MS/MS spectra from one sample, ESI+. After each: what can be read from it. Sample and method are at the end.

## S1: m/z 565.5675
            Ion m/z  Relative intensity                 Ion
           130.0343                   6
           260.1867                   6
           281.2949                 114         C18H37N2+
           282.2787                 543         C18H36NO+
           283.2822                 101
           284.2860                  21
           299.3062                  98        C18H39N2O+
           300.3065                  24
           309.3278                 136         C20H41N2+
           310.2486                   6
           310.3106                 440         C20H40NO+
           311.3149                 158
           312.3209                  13
           327.3367                 118        C20H43N2O+
           328.3372                  37
           562.3255                  10
           563.3706                   9
           565.5671                 999         precursor
Call: [M+H]+ of C36H72N2O2; probably N-[2-(hexadecanoylamino)ethyl]octadecanamide, CCCCCCCCCCCCCCCCCC(=O)NCCNC(=O)CCCCCCCCCCCCCCC or a near isomer. Estimated probability 0.73. RT 9.2 min.
Structure candidates for C36H72N2O2 [M+H]+, most likely first: N-[2-(hexadecanoylamino)ethyl]octadecanamide, CCCCCCCCCCCCCCCCCC(=O)NCCNC(=O)CCCCCCCCCCCCCCC (0.73); not listed (0.27)

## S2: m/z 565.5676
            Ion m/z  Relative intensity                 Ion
           281.2938                  99         C18H37N2+
           282.2792                 586         C18H36NO+
           283.2816                 125
           284.2802                  14
           299.2643                   7
           299.3027                 123
           300.3080                  46
           309.3256                 115         C20H41N2+
           310.3108                 557         C20H40NO+
           311.3136                 142
           312.3154                  19
           327.3382                 147        C20H43N2O+
           328.3380                  25
           563.3267                   6
           563.3817                  11
           565.5670                 999         precursor
Call: [M+H]+ of C36H72N2O2; probably N-[2-(hexadecanoylamino)ethyl]octadecanamide, CCCCCCCCCCCCCCCCCC(=O)NCCNC(=O)CCCCCCCCCCCCCCC or a near isomer. Estimated probability 0.73. RT 9.2 min.
Structure candidates for C36H72N2O2 [M+H]+, most likely first: N-[2-(hexadecanoylamino)ethyl]octadecanamide, CCCCCCCCCCCCCCCCCC(=O)NCCNC(=O)CCCCCCCCCCCCCCC (0.73); not listed (0.27)

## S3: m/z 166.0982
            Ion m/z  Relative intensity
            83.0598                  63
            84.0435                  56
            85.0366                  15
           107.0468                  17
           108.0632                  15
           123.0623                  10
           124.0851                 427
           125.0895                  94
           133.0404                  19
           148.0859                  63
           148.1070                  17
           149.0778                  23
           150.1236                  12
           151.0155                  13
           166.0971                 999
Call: Low-mass fragments fit 148.0859 C8H10N3+, 84.0435 C4H6NO+, 83.0598 C4H7N2+. RT 9.2 min.

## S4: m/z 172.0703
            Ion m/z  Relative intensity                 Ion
           111.1162                  44
           113.0336                  52 C4H5N2O2+ loss of C2H5NO
           130.0600                 999 C4H8N3O2+ loss of C2H2O
           135.0552                  64
           172.0703                 350         precursor
Call: Best ion formula, uncertain: C6H10N3O3+. Estimated probability 0.56. RT 9.2 min.

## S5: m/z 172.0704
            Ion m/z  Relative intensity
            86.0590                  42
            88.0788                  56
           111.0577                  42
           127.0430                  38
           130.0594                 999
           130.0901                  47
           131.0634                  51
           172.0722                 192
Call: Ion formula C6H10N3O3+; adduct and structure open. This scan alone may not settle the call. Some main peaks are unassigned, so the spectrum may be mixed. RT 9.2 min.

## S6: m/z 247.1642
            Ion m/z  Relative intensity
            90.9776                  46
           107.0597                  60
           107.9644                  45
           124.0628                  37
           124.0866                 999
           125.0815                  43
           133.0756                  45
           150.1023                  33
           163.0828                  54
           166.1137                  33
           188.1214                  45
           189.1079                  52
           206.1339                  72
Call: Best ion formula, uncertain: C11H23N2O4+. This scan alone may not settle the call. Some main peaks are unassigned, so the spectrum may be mixed. RT 9.2 min.

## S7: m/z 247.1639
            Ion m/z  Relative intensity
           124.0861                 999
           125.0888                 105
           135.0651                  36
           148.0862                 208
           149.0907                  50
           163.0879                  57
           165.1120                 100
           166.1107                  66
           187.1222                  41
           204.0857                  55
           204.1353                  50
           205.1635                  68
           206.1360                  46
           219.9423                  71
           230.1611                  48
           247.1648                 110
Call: Best ion formula, uncertain: C11H23N2O4+. This scan alone may not settle the call. Some main peaks are unassigned, so the spectrum may be mixed. RT 9.3 min.

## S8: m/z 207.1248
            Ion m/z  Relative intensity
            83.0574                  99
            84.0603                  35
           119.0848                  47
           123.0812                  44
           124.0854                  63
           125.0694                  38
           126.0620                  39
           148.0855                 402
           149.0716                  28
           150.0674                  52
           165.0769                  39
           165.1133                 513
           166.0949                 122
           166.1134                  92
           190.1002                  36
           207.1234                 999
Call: Ion formula C10H15N4O+; adduct and structure open. This scan alone may not settle the call. RT 9.3 min.

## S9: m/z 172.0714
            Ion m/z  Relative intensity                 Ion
           129.0294                  60 C4H5N2O3+ loss of C2H5N
           130.0608                 999 C4H8N3O2+ loss of C2H2O
           131.0583                  65
           172.0704                 385         precursor
Call: Ion C6H10N3O3+, likely [M+H]+ of C6H9N3O3; structure open. This scan alone may not settle the call. Estimated probability 0.80. RT 9.3 min.

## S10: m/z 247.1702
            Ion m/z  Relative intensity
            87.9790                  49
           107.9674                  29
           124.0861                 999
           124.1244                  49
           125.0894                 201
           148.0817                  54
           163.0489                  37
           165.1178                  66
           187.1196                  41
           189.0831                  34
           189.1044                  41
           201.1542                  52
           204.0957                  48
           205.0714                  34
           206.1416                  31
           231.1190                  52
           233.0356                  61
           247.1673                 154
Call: Best ion formula, uncertain: C16H23O2+. This scan alone may not settle the call. Some main peaks are unassigned, so the spectrum may be mixed. RT 9.3 min.

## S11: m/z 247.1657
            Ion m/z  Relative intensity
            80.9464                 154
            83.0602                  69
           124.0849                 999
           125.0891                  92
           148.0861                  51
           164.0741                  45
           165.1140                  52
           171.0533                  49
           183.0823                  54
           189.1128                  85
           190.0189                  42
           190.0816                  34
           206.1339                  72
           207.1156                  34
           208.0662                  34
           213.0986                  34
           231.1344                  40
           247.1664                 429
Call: Best ion formula, uncertain: C12H19N6+. This scan alone may not settle the call. Some main peaks are unassigned, so the spectrum may be mixed. RT 9.4 min.

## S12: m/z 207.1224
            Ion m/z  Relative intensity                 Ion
            83.0590                  91
           111.0893                  34
           124.0869                 213 C6H10N3+ loss of C4H5NO
           125.0697                  39 C6H9N2O+ loss of C4H6N2
           126.0529                  38
           147.0866                  48
           148.0855                 242
           149.0933                  92
           157.0464                  45
           165.1128                 583 C8H13N4+ loss of C2H2O
           166.0962                 111 C8H12N3O+ loss of C2H3N
           188.0803                  50
           207.1227                 999         precursor
Call: Ion C10H15N4O+, likely [M+H]+ of C10H14N4O; structure open. Estimated probability 0.81. RT 9.4 min.

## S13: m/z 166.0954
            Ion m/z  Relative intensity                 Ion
            82.0277                  24
            83.0593                  23
            84.0415                  17
           124.0858                 999 C6H10N3+ loss of C2H2O
           125.0879                  90
           126.0807                  14
           139.0955                  16
           148.0868                  90 C8H10N3+ loss of H2O
           149.0705                  27
           150.0613                  12
           151.0192                  16
           166.0975                 907         precursor
Call: Ion C8H12N3O+, likely [M+H]+ of C8H11N3O; structure open. Estimated probability 0.88. RT 9.4 min.
Structure candidates for C8H11N3O [M+H]+, most likely first: CC(=O)Nc1ccc(C)c(N)n1 (in silico) (0.08); CC(=O)Nc1cc(C)cc(N)n1 (in silico) (0.04); CC(=O)Nc1nc(N)ccc1C (in silico) (0.03); not listed (0.85)

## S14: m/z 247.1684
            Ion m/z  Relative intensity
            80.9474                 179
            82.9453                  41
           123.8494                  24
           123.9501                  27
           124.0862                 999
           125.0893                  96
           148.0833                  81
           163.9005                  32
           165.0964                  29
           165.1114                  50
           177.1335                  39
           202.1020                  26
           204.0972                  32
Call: Best ion formula, uncertain: C16H23O2+. This scan alone may not settle the call. Some main peaks are unassigned, so the spectrum may be mixed. RT 9.5 min.

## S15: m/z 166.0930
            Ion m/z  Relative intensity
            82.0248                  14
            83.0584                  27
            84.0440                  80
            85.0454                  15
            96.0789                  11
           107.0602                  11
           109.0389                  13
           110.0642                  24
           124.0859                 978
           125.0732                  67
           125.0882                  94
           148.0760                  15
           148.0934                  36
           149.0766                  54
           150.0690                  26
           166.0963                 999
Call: Low-mass fragments fit 84.0440 C4H6NO+. RT 9.5 min.

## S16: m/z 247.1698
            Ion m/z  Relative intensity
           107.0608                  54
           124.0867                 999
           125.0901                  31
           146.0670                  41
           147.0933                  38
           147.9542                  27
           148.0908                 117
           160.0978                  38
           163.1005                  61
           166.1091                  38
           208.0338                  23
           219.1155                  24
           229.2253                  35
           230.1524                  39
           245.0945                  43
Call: Best ion formula, uncertain: C16H23O2+. This scan alone may not settle the call. Some main peaks are unassigned, so the spectrum may be mixed. RT 9.5 min.

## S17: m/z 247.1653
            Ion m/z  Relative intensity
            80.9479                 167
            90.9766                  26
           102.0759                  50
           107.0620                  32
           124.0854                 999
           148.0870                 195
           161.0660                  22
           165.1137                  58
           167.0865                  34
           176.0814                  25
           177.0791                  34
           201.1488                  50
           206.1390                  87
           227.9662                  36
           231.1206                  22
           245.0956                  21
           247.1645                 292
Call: Ion formula C12H19N6+; adduct and structure open. This scan alone may not settle the call. RT 9.5 min.

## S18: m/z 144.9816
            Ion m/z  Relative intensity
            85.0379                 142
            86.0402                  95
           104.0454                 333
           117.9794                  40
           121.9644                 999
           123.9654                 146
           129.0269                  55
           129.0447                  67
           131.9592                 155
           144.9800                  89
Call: Best ion formula, uncertain: C2H7ClO3P+. This scan alone may not settle the call. Some main peaks are unassigned, so the spectrum may be mixed. RT 9.5 min.

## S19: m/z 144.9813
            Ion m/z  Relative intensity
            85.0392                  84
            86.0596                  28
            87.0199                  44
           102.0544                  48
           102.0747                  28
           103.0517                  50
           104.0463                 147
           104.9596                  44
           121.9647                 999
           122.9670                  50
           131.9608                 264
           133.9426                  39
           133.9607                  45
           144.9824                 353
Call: Ion formula C2H7ClO3P+; adduct and structure open. This scan alone may not settle the call. Some main peaks are unassigned, so the spectrum may be mixed. RT 9.6 min.

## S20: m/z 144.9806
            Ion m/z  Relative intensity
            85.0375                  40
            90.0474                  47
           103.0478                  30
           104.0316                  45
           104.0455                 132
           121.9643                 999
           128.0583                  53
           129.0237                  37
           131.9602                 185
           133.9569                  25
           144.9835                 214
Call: Best ion formula, uncertain: C2H7ClO3P+. This scan alone may not settle the call. Some main peaks are unassigned, so the spectrum may be mixed. RT 9.6 min.

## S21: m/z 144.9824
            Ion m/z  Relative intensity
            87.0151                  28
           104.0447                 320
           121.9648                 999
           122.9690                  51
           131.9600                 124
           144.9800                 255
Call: Best ion formula, uncertain: C5H2N2NaS+. This scan alone may not settle the call. Some main peaks are unassigned, so the spectrum may be mixed. RT 9.6 min.

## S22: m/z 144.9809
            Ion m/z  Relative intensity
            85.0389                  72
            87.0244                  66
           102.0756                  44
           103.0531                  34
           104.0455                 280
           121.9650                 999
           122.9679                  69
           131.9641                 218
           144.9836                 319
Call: Best ion formula, uncertain: C2H7ClO3P+. This scan alone may not settle the call. Some main peaks are unassigned, so the spectrum may be mixed. RT 9.6 min.

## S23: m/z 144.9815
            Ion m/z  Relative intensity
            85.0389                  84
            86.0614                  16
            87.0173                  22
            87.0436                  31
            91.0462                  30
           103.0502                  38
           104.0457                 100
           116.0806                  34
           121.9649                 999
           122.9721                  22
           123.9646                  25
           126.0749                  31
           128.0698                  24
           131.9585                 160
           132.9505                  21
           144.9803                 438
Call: Best ion formula, uncertain: C2H7ClO3P+. This scan alone may not settle the call. Some main peaks are unassigned, so the spectrum may be mixed. RT 9.7 min.

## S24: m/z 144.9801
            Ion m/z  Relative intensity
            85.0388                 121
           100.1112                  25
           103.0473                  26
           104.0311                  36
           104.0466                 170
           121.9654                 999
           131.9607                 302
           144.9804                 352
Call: Likely inorganic or metal-containing ion. This scan alone may not settle the call. Estimated probability 0.57. RT 9.7 min.

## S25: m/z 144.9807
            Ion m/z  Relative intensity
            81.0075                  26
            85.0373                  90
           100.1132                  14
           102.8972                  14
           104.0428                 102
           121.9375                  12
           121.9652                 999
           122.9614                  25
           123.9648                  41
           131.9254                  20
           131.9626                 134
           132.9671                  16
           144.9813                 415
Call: Best ion formula, uncertain: C2H7ClO3P+. This scan alone may not settle the call. Some main peaks are unassigned, so the spectrum may be mixed. RT 9.7 min.

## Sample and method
Source given for the study: Homo sapiens
Instrument: maXis
Study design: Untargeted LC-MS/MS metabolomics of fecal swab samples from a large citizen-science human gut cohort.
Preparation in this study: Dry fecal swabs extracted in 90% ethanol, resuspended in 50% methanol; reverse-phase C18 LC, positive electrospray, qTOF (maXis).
Data set: AmericanGut3K dataset
